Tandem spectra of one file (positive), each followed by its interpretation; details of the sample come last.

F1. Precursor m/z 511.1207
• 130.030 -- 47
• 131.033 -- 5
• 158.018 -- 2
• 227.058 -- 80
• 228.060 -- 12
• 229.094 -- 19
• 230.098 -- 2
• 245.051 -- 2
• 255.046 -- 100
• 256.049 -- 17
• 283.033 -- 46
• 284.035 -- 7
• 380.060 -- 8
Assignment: Candidate ion formulas, none certain: C21H23N2O13+, score 0.19; C22H27N2O8S2+, score 0.15. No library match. Observed at 179 s.

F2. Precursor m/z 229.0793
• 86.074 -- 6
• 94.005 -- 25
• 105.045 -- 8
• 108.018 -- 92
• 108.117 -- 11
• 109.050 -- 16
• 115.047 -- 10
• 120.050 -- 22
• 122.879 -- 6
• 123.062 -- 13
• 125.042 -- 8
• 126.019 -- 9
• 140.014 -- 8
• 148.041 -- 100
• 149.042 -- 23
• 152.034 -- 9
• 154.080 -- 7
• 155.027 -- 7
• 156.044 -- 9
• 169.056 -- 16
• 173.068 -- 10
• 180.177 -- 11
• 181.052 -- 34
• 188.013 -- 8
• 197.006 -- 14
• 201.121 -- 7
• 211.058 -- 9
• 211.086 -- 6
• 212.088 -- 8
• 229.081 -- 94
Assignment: Precursor loses C2H4O2 to 169.056. No formula scored well. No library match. Observed at 182 s.

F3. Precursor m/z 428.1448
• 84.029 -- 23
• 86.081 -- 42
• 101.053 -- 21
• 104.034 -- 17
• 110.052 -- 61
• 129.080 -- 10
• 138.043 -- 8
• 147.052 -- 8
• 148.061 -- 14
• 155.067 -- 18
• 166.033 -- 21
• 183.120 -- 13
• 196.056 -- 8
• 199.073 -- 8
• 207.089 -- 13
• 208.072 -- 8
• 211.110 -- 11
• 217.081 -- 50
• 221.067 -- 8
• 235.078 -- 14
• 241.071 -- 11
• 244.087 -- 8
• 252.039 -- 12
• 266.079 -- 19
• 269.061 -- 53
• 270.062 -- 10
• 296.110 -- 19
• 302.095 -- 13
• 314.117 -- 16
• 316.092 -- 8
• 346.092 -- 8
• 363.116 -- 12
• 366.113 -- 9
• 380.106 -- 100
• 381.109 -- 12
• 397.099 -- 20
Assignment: Precursor loses CH5N to 397.099. Fragments with one fitting formula: 104.034 C3H6NO3+. No formula scored well. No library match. Observed at 134 s.

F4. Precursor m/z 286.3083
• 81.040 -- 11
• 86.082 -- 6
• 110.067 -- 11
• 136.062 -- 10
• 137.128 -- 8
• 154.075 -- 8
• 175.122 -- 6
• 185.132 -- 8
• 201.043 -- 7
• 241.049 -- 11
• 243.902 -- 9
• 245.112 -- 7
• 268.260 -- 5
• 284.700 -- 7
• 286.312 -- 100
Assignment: Ion formula probably C18H40NO+. A better scan would help confirm this. Observed at 702 s.

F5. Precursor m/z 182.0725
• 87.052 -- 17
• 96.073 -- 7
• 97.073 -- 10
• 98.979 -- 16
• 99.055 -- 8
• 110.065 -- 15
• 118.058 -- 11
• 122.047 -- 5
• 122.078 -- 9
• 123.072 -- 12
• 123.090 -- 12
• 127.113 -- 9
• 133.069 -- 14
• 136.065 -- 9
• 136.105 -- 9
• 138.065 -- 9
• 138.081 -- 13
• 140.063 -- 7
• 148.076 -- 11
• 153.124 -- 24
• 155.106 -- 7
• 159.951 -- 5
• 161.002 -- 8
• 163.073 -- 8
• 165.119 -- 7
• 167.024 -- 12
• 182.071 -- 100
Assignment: Precursor loses C2H2O to 140.063, CO2 to 138.081, C3H2O3 to 96.073. No formula scored well. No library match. Observed at 200 s.

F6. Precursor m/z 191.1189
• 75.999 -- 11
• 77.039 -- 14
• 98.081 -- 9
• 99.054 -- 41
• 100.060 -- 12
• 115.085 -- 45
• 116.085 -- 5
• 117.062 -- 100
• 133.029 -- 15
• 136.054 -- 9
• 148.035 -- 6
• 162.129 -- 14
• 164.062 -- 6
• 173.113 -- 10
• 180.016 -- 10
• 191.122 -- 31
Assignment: Fragments with one fitting formula: 115.085 C5H11N2O+, 77.039 C6H5+. No formula scored well. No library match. Observed at 181 s.

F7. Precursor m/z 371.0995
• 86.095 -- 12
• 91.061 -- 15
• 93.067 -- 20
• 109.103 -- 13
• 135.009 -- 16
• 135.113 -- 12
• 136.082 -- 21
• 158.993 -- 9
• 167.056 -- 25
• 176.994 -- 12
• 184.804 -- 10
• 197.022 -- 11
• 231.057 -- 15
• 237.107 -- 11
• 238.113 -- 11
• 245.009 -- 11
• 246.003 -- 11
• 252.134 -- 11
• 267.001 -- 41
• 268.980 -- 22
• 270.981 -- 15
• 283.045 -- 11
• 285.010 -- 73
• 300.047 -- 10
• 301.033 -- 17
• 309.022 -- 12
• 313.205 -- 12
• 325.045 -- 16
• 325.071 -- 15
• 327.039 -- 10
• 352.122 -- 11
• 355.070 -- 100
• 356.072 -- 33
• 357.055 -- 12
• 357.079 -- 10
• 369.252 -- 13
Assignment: Reads as siloxane background ion. A better scan would help confirm this. Observed at 402 s.

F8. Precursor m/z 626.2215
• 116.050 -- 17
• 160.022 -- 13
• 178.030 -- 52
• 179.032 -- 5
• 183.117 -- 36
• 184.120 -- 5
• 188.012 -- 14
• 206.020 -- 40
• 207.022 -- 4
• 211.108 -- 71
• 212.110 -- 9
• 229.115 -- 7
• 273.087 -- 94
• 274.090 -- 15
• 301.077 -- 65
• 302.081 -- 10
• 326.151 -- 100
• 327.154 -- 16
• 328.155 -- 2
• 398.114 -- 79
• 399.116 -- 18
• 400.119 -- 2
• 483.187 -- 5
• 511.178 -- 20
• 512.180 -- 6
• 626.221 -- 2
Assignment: Fragments with one fitting formula: 116.050 C8H6N+. Candidate ion formulas, none certain: C25H41NO15P+, score 0.19; C30H37NNaO12+, score 0.09. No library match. Observed at 188 s.

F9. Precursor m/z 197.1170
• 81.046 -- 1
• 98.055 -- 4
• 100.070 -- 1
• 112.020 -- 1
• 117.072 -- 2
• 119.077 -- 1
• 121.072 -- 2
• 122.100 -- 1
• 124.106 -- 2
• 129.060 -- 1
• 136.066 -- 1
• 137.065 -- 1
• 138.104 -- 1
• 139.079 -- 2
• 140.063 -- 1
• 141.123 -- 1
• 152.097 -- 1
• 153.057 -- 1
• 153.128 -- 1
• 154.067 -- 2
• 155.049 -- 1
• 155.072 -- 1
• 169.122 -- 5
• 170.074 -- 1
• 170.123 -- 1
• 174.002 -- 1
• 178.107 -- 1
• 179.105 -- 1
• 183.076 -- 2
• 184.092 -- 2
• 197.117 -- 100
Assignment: Ion formula probably C11H17O3+. Observed at 199 s.

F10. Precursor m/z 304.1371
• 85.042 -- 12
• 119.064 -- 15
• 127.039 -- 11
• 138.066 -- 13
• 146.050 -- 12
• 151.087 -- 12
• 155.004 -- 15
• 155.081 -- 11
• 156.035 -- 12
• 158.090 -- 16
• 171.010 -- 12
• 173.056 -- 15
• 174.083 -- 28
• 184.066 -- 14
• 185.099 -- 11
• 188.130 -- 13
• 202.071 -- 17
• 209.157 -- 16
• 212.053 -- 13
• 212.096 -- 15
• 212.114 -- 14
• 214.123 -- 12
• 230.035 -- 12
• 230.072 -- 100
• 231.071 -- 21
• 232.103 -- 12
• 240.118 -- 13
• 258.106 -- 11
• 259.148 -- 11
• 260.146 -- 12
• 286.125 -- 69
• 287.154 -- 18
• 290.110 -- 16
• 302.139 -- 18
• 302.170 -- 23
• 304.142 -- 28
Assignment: Precursor loses H2O to 286.125, CO2 to 260.146. No formula scored well. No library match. Observed at 199 s.

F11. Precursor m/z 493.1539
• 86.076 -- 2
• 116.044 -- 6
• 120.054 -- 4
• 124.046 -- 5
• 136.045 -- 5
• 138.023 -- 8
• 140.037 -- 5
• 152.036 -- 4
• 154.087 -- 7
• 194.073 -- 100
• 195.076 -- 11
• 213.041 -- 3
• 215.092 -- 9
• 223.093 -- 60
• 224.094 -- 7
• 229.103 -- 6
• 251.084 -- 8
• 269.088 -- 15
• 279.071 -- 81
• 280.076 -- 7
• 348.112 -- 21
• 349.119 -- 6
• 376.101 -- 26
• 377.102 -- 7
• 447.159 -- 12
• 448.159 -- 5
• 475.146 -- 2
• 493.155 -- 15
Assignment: Candidate ion formulas, none certain: C25H25N4O5S+, score 0.10. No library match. Observed at 183 s.

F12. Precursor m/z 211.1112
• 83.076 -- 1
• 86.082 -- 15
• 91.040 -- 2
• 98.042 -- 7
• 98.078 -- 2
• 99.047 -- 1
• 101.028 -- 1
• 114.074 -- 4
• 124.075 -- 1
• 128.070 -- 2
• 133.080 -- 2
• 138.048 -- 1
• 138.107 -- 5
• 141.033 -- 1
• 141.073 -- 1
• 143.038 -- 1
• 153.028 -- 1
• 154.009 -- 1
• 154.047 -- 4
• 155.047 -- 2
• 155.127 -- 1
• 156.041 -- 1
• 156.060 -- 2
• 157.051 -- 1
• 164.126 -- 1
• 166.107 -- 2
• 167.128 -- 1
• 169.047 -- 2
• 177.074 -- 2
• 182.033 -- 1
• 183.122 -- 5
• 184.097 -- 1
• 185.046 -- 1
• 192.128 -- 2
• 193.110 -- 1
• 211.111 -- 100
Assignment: Precursor loses C4H8 to 155.047. Fragments with one fitting formula: 164.126 C7H18NO3+. No formula scored well. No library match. Observed at 190 s.

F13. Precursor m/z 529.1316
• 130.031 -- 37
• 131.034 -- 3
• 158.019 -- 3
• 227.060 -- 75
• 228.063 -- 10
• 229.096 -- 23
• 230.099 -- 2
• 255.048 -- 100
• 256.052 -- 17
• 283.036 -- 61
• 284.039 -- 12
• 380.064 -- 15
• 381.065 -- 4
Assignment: Candidate ion formulas, none certain: C22H29N2O9S2+, score 0.12. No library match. Observed at 180 s.

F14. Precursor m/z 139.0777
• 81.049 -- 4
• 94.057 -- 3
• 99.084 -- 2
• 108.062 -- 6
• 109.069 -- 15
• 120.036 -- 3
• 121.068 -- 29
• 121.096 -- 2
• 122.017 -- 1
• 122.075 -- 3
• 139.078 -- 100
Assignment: Precursor loses CH3NO to 94.057. No formula scored well. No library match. Observed at 199 s.

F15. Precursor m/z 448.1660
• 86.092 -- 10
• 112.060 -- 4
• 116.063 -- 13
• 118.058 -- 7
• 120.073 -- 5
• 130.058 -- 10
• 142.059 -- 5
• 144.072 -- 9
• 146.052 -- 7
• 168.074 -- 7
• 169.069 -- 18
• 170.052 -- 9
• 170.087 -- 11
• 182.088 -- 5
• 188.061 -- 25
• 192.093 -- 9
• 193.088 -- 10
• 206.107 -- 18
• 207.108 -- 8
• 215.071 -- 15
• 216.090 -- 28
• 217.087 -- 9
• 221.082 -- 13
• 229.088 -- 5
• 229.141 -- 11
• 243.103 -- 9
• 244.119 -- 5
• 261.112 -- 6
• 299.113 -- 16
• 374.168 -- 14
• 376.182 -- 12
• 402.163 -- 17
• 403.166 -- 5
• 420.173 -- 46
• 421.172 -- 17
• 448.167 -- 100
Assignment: Precursor loses CO to 420.173, CH2O2 to 402.163. No formula scored well. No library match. Observed at 200 s.

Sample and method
Organism or sample type: Enterococcus faecalis
Mass spectrometer: maXis 4G
Study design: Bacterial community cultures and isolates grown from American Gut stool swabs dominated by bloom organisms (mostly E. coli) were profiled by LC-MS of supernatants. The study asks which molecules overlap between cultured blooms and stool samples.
Material: culture supernatant
Extract: solid-phase extraction, methanol eluate
Medium: tryptic soy broth
Title: AMG Bloom Attack
MassIVE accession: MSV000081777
